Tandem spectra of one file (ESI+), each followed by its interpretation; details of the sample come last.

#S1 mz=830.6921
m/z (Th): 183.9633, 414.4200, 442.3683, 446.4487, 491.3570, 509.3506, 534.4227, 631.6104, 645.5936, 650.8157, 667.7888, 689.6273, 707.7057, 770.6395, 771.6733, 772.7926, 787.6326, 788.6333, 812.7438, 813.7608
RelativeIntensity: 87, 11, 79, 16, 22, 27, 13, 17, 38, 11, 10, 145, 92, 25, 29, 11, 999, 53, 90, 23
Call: Composition C48H97NO7P+; not identified further. A better scan would help confirm this. Much of the strong signal is not assigned to this ion. It comes off at 63.0 min.

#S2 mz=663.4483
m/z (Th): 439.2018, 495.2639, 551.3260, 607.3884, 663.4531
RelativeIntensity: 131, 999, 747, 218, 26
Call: Likely Tris(2,4-di-tert-butylphenyl)phosphate, CC(C)(C)c1ccc(OP(=O)(Oc2ccc(C(C)(C)C)cc2C(C)(C)C)Oc2ccc(C(C)(C)C)cc2C(C)(C)C)c(C(C)(C)C)c1 or a close isomer (C42H63O4P, [M+H]+). Class: Organic phosphoric acids and derivatives. Confidence 0.75. It comes off at 63.0 min.
Peaks: 439.2018 C26H32O4P+; 495.2639 C30H40O4P+; 551.3260 C34H48O4P+; 607.3884 C38H56O4P+ (loss of C4H8); 663.4531 C42H64O4P+ precursor
Chance of each structure for C42H63O4P [M+H]+: 40% Tris(2,4-di-tert-butylphenyl)phosphate, CC(C)(C)c1ccc(OP(=O)(Oc2ccc(C(C)(C)C)cc2C(C)(C)C)Oc2ccc(C(C)(C)C)cc2C(C)(C)C)c(C(C)(C)C)c1; 4% tris(3,5-ditert-butylphenyl) phosphate, CC(C)(C)c1cc(OP(=O)(Oc2cc(C(C)(C)C)cc(C(C)(C)C)c2)Oc2cc(C(C)(C)C)cc(C(C)(C)C)c2)cc(C(C)(C)C)c1; 56% other

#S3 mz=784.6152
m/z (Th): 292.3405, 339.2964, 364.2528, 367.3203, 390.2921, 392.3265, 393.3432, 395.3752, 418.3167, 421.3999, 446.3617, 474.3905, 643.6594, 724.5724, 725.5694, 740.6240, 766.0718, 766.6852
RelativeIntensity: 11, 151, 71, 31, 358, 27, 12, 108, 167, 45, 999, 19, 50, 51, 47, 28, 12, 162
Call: Tentatively the lipid PE O-40:3 (C45H86NO7P, [M+H]+). Confidence 0.54. It comes off at 63.1 min.
Peaks: 446.3617 C28H48NO3+

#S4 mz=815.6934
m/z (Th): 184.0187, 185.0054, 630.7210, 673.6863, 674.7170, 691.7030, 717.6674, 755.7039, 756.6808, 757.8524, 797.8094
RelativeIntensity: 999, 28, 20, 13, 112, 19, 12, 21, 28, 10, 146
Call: Ion formula probably C47H96N2O6P+. A better scan would help confirm this. It comes off at 63.1 min.

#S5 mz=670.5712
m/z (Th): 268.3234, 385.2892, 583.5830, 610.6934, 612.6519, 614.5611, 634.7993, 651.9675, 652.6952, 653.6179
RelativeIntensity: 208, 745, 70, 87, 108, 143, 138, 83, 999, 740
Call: Likely inorganic or metal-containing ion. Confidence 0.65. It comes off at 63.2 min.

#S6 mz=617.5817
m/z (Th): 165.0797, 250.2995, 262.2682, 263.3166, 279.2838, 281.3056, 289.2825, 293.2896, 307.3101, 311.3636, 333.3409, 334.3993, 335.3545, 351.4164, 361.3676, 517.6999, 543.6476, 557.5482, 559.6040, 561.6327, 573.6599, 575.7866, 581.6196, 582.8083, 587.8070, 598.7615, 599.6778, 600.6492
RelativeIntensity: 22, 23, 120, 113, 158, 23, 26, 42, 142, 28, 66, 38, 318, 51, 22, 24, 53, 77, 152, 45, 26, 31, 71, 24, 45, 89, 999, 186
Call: Ion formula probably C41H77O3+. A better scan would help confirm this. It comes off at 63.3 min.

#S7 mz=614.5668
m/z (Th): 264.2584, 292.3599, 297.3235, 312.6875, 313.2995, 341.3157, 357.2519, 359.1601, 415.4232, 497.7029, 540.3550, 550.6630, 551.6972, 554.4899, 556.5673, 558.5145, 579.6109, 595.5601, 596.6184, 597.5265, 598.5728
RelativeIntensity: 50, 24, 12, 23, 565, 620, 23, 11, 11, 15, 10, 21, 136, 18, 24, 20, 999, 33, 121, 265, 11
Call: Ion formula probably C37H76NO5+. A better scan would help confirm this. It comes off at 63.4 min.

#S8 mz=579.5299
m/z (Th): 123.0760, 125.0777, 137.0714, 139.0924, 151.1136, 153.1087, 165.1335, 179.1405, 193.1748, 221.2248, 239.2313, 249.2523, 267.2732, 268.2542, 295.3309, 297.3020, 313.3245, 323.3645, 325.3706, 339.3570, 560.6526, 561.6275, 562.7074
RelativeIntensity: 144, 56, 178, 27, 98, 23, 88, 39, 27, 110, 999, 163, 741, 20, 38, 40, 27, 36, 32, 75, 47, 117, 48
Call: Composition C37H71O4+; not identified further. A better scan would help confirm this. It comes off at 63.4 min.

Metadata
Organism or sample type: Homo sapiens
MS platform: LTQ Orbitrap Velos
Sample: material: Calu-3 2B4 cells; treatment: MERS-CoV expressing RFP infection; method: lipidomics, positive mode; time: 18 hours
Project: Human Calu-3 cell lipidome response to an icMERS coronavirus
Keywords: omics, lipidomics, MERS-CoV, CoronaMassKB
